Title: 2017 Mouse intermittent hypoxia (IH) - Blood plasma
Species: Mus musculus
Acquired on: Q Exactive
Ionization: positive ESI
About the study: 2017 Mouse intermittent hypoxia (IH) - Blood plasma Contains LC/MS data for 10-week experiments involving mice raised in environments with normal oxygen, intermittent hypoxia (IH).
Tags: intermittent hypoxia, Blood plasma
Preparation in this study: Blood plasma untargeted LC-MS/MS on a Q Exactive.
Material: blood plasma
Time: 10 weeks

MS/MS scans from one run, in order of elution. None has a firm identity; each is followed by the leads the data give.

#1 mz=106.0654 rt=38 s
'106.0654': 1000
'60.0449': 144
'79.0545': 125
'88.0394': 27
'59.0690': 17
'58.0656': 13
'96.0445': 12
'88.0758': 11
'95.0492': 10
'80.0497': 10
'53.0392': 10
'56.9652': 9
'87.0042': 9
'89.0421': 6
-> Tentative composition C7H8N+.

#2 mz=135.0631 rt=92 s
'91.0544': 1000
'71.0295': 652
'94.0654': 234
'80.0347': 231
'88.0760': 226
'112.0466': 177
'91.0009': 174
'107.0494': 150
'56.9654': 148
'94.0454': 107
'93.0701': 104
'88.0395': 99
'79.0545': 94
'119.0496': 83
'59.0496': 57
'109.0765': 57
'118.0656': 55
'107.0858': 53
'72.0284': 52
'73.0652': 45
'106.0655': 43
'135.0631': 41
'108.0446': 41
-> Low-mass fragments fit 88.0395 C3H6NO2+.

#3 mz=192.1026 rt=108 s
'192.1027': 1000 C11H14NO2+ (precursor)
'135.0446': 150 C8H7O2+ loss of C3H7N
'91.0544': 124 C7H7+
'76.0396': 97 C2H6NO2+
'128.0197': 75
'58.0657': 57 C3H8N+
'150.0917': 24 C9H12NO+ loss of C2H2O
'146.0305': 17
'111.9687': 17
'133.0653': 15 C9H9O+ loss of C2H5NO
'59.0497': 13 C3H7O+
'100.0246': 9
'129.9793': 8
'162.0551': 8 C9H8NO2+ loss of C2H6
'141.9709': 7
'110.0091': 7
'130.0175': 7
'129.0206': 7
'151.9377': 6
'170.9735': 6
-> Tentative composition C11H14NO2+. The call may need more than this one scan. Estimated probability 0.82.

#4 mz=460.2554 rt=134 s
'216.1234': 1000 C10H18NO4+
'246.1341': 967 C11H20NO5+
'123.1173': 538 C9H15+
'460.2553': 347 C22H38NO9+ (precursor)
'159.0653': 259 C7H11O4+
'84.0810': 218 C5H10N+
'189.0764': 183 C8H13O5+
'102.0916': 141 C5H12NO+
'81.0701': 135 C6H9+
'217.1270': 130
'99.0443': 119 C5H7O2+
'101.0235': 116 C4H5O3+
'145.0502': 115 C6H9O4+
'247.1371': 99
'115.0394': 46 C5H7O3+
-> Tentative composition C22H38NO9+. Estimated probability 0.87.

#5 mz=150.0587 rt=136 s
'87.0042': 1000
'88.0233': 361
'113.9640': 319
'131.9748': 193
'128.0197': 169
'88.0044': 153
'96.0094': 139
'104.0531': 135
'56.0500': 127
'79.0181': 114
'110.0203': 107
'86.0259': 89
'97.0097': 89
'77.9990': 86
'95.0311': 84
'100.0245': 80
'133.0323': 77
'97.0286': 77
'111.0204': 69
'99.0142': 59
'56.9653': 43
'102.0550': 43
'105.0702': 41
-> The ion is C5H12NO2S+. Much of the strong signal is not assigned to this ion.

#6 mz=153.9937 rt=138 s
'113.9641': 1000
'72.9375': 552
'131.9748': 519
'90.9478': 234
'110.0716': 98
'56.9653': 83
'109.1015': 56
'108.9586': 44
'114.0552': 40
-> Reads as inorganic or metal-containing ion. Estimated probability 0.80.

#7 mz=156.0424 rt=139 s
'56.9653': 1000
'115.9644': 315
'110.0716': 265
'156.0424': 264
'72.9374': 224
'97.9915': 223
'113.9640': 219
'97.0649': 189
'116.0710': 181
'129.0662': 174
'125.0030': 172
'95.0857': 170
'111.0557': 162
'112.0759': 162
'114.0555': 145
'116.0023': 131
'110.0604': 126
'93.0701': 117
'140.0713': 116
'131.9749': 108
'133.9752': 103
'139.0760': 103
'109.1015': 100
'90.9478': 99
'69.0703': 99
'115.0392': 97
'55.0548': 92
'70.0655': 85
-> Low-mass fragments fit 115.0392 C5H7O3+.

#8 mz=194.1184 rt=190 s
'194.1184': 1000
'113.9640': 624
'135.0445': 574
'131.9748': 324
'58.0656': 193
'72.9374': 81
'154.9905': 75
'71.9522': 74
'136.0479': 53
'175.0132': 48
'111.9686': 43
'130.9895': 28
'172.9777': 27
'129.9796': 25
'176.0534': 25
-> Likely formula C11H15NO2 ([M+H]+, ion C11H16NO2+).

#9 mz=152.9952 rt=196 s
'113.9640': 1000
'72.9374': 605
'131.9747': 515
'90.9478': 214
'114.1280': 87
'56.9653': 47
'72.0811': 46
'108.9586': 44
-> Reads as inorganic or metal-containing ion. Estimated probability 0.80.

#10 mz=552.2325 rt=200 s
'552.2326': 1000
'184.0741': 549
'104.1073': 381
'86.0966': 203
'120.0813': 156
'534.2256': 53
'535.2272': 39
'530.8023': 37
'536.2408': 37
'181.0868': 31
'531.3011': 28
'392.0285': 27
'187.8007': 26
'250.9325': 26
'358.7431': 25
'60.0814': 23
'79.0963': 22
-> Low-mass fragments fit 120.0813 C8H10N+, 104.1073 C5H14NO+, 86.0966 C5H12N+. Ranked ion formulas (unconfirmed): C20H44NO12P2+, score 0.19; C25H40NNaO9P+, score 0.14; C20H42NO14S+, score 0.09.

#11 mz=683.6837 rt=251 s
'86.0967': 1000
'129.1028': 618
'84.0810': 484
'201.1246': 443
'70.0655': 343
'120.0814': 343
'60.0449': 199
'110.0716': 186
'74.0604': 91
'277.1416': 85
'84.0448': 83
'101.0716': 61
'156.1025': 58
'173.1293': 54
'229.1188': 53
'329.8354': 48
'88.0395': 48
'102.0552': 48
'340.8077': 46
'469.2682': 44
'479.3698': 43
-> Low-mass fragments fit 156.1025 C8H14NO2+, 129.1028 C6H13N2O+, 120.0814 C8H10N+, 110.0716 C5H8N3+, 101.0716 C4H9N2O+, 86.0967 C5H12N+, 84.0810 C5H10N+, 84.0448 C4H6NO+, 74.0604 C3H8NO+, 70.0655 C4H8N+, 60.0449 C2H6NO+. Ranked ion formulas (unconfirmed): C46H87N2O+, score 0.23.

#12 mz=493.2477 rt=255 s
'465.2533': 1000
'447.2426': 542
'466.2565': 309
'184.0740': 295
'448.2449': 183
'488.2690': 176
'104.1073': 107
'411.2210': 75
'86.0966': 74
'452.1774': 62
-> Precursor loses CO to 465.2533, CH2O2 to 447.2426. Low-mass fragments fit 104.1073 C5H14NO+, 86.0966 C5H12N+.

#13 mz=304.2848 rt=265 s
'304.2850': 1000 C17H38NO3+ (precursor)
'122.0816': 291 C4H12NO3+
'57.0704': 251 C4H9+
'71.0859': 208 C5H11+
'88.0758': 169 C4H10NO+
'85.1014': 135 C6H13+
'74.0603': 117 C3H8NO+
'165.1640': 96 C12H21+
'256.2636': 88 C16H34NO+ loss of CH4O2
'56.0500': 84 C3H6N+
'90.9769': 68
'189.1644': 64
'81.0701': 59 C6H9+
'58.0656': 57 C3H8N+
'263.1624': 50
'95.0857': 48 C7H11+
'84.9599': 48
'109.1016': 42 C8H13+
'118.0867': 39 C5H12NO2+
'83.0858': 23 C6H11+
'258.8826': 20
'67.0547': 19 C5H7+
'107.0495': 19
'69.0702': 18 C5H9+
'253.8810': 17
'207.1754': 17
'166.1674': 15
'60.0449': 15 C2H6NO+
-> Likely formula C17H37NO3 ([M+H]+, ion C17H38NO3+). Estimated probability 0.79.
Chance of each structure for C17H37NO3 [M+H]+: 49% N,N-bis(2-hydroxyethyl)tridecan-1-amine oxide, CCCCCCCCCCCCC[N+]([O-])(CCO)CCO | 51% not listed

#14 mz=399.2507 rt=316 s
'85.0286': 1000 C4H5O2+
'60.0813': 120
'341.2692': 48
-> [M+H]+ of C18H39O7P, probably Tri(butoxyethyl)phosphate, CCCCOCCOP(=O)(OCCOCCCC)OCCOCCCC. A better scan would help confirm this. Estimated probability 0.88.
Chance of each structure for C18H39O7P [M+H]+: 88% Tri(butoxyethyl)phosphate, CCCCOCCOP(=O)(OCCOCCCC)OCCOCCCC | 12% not listed

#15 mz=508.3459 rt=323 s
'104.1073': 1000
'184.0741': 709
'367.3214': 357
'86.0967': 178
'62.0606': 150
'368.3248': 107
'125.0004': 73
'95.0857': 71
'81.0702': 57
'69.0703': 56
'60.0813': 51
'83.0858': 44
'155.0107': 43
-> Low-mass fragments fit 104.1073 C5H14NO+, 95.0857 C7H11+, 86.0967 C5H12N+, 81.0702 C6H9+, 69.0703 C5H9+, 62.0606 C2H8NO+, 60.0813 C3H10N+.

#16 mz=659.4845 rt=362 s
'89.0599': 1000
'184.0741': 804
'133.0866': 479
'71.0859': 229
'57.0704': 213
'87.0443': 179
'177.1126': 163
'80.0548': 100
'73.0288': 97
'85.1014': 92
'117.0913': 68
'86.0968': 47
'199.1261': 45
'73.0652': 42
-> Low-mass fragments fit 133.0866 C6H13O3+, 117.0913 C6H13O2+, 89.0599 C4H9O2+, 87.0443 C4H7O2+, 85.1014 C6H13+, 73.0288 C3H5O2+, 71.0859 C5H11+, 57.0704 C4H9+.

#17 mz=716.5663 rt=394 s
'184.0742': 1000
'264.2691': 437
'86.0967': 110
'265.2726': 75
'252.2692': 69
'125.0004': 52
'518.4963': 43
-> Low-mass fragments fit 86.0967 C5H12N+. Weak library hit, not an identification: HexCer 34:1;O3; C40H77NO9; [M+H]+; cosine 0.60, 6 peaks.

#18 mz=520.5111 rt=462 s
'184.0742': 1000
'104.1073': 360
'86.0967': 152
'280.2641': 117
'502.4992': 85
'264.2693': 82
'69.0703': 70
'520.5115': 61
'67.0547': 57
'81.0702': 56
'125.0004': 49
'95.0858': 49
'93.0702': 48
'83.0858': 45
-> Low-mass fragments fit 104.1073 C5H14NO+, 86.0967 C5H12N+, 81.0702 C6H9+, 69.0703 C5H9+, 67.0547 C5H7+.

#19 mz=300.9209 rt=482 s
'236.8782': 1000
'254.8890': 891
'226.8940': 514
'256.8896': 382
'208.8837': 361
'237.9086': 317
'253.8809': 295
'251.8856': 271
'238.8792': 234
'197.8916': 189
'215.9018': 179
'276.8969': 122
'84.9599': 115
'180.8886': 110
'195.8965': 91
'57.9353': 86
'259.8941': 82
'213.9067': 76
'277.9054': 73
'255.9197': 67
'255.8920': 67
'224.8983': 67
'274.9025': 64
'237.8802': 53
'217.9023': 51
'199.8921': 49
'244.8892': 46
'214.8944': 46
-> Reads as inorganic or metal-containing ion. Estimated probability 0.80.

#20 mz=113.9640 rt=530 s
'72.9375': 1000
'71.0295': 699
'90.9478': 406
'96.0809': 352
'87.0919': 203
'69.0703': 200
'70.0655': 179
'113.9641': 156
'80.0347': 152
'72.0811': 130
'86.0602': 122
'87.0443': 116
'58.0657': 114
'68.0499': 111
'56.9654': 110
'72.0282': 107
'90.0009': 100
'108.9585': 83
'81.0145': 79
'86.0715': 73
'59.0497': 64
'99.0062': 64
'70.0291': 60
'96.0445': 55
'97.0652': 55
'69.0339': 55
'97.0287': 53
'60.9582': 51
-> Unknown.
